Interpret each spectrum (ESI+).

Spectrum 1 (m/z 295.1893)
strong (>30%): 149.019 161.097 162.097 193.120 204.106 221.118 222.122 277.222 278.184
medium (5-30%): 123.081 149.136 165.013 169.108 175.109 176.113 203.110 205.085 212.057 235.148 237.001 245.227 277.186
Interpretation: Low-mass fragments fit 169.108 C7H13N4O+, 123.081 C8H11O+. No confident formula. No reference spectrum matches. Elutes at 6.0 min.

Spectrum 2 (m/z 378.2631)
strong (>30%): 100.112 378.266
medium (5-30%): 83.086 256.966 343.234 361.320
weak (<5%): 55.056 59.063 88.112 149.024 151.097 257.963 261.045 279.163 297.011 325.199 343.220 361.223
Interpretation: Candidate ion formulas, none certain: C22H36NO4+ (45% of fragment height). Assuming C22H36NO4+: fragment formulas: 149.024 C8H5O3+, 100.112 C6H14N+, 83.086 C6H11+. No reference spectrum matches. Elutes at 3.6 min.

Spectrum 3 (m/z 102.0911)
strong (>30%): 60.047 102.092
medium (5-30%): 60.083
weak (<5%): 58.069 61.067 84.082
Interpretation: Best ion formula, uncertain: C5H12NO+. Elutes at 2.5 min.

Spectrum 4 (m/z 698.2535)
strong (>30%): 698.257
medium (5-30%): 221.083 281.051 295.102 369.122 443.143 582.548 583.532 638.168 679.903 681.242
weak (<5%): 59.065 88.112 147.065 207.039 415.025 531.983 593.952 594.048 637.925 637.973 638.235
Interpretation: Low-mass fragments fit 147.065 C6H11O4+, 88.112 C5H14N+. No confident formula. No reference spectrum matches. Elutes at 8.6 min.

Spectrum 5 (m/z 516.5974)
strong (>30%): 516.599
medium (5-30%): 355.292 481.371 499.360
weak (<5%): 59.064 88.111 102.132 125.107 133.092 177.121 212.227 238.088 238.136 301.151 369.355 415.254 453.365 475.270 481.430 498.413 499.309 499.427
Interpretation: Low-mass fragments fit 125.107 C7H13N2+, 88.111 C5H14N+. No confident formula. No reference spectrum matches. Elutes at 5.4 min.

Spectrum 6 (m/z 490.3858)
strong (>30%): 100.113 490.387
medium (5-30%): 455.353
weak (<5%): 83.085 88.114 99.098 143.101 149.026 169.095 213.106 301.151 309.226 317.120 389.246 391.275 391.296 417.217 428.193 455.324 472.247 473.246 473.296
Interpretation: Low-mass fragments fit 100.113 C6H14N+, 83.085 C6H11+. No confident formula. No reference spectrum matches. Elutes at 2.7 min.

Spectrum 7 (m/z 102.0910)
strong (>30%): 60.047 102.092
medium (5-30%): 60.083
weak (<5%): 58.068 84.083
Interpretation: Best ion formula, uncertain: C5H12NO+. Elutes at 3.8 min.

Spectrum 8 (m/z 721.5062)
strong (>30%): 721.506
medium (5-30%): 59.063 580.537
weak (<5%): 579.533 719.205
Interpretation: Best ion formula, uncertain: C44H70N2O4P+. Another ion of the same compound would help confirm this. Elutes at 7.5 min.

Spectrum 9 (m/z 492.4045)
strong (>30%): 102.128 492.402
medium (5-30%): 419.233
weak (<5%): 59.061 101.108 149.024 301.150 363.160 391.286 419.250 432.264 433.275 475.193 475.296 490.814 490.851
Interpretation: Best ion formula, uncertain: C30H54NO4+. The call may need more than this one scan. Elutes at 2.5 min.

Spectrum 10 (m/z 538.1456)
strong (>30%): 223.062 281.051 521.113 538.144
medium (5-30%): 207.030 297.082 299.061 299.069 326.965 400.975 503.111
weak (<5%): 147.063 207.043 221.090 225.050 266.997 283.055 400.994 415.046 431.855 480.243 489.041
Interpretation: Reads as siloxane background ion. Elutes at 4.6 min.

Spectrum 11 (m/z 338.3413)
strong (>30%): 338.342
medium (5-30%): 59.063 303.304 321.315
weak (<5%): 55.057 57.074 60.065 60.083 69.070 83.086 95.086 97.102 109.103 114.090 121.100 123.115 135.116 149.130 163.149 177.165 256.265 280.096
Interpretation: The ion is C22H44NO+. Elutes at 3.4 min.

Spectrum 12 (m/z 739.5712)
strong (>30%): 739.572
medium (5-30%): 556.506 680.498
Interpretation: Ion C40H81N2NaO6P+, likely [M+Na]+ of C40H81N2O6P; structure open. Likely class: Sphingolipids. Elutes at 6.4 min.
Peak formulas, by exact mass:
- 680.498 C37H72NNaO6P+ (loss of C3H9N)
- 739.572 C40H81N2NaO6P+ precursor

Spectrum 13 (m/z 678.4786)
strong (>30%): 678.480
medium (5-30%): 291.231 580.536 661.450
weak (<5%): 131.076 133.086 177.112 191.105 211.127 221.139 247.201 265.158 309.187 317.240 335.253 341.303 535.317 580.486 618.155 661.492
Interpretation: Ion C35H68NO11+, likely [M+NH4]+ of C35H64O11; structure open. Elutes at 8.1 min.

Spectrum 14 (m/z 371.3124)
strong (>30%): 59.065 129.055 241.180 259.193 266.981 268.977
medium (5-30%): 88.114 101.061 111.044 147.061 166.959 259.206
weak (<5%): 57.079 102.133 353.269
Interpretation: Low-mass fragments fit 129.055 C6H9O3+, 111.044 C6H7O2+. No confident formula. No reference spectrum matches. Elutes at 7.9 min.

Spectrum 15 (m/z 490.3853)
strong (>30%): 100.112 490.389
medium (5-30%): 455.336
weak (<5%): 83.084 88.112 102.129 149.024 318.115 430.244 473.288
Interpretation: Low-mass fragments fit 100.112 C6H14N+, 88.112 C5H14N+. No confident formula. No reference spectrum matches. Elutes at 9.4 min.

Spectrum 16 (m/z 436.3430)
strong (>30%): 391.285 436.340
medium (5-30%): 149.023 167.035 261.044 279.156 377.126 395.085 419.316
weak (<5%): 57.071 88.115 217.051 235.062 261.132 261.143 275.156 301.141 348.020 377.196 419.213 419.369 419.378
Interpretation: Mass differences fit NH3 to 419.316, C2H7N to 391.285. No confident formula. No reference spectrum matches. Elutes at 2.4 min.

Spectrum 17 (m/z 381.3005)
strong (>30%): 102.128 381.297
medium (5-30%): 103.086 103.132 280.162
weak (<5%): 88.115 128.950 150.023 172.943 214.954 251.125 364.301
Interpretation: Low-mass fragments fit 103.086 C4H11N2O+, 102.128 C6H16N+. No confident formula. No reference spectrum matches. Elutes at 2.8 min.

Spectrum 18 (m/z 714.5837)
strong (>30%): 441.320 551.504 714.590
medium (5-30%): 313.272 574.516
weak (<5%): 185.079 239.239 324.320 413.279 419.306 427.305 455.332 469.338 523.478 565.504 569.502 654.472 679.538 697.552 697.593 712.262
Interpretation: Ion C41H80NO8+, likely [M+NH4]+ of C41H76O8; structure open. Likely class: Glycerolipids. Elutes at 7.0 min.
Peak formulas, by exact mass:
- 441.320 C25H45O6+
- 551.504 C35H67O4+
- 714.590 C41H80NO8+ precursor

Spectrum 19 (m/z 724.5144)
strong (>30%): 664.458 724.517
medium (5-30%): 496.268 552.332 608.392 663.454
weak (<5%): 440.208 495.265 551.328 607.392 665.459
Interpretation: Candidate ion formulas, none certain: C44H70NO7+ (68% of fragment height). The first would be C44H69NO7 as [M+H]+. Assuming C44H70NO7+: assigned ions: 664.458 C41H62NO6+, 608.392 C37H54NO6+, 552.332 C33H46NO6+, 496.268 C29H38NO6+. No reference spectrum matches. Elutes at 7.5 min.

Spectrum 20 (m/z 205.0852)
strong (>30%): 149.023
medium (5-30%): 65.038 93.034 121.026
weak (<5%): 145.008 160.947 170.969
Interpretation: Likely Monobutyl phthalate, CCCCOC(=O)c1ccccc1C(=O)O or a close isomer (C12H14O4, [M+H-H2O]+). Likely class: Benzene and substituted derivatives. Elutes at 2.3 min.
Possible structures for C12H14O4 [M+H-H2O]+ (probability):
- 0.39 Monobutyl phthalate, CCCCOC(=O)c1ccccc1C(=O)O
- 0.61 other
Peak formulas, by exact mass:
- 65.038 C5H5+
- 93.034 C6H5O+
- 149.023 C8H5O3+ (loss of C4H8)

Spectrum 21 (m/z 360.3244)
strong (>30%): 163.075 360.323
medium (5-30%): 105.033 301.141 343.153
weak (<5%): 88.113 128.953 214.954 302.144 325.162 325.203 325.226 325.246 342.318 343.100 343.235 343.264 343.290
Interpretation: The ion is C22H43NNaO+. Another ion of the same compound would help confirm this. Elutes at 3.3 min.

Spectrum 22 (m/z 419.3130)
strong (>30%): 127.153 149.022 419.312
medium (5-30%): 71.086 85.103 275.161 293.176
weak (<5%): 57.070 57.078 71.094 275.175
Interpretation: Low-mass fragments fit 71.086 C5H11+, 57.070 C4H9+. No confident formula. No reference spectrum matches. Elutes at 8.0 min.

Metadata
Run details: material: lipid standards; run type: standard; method: positive mode
Dataset: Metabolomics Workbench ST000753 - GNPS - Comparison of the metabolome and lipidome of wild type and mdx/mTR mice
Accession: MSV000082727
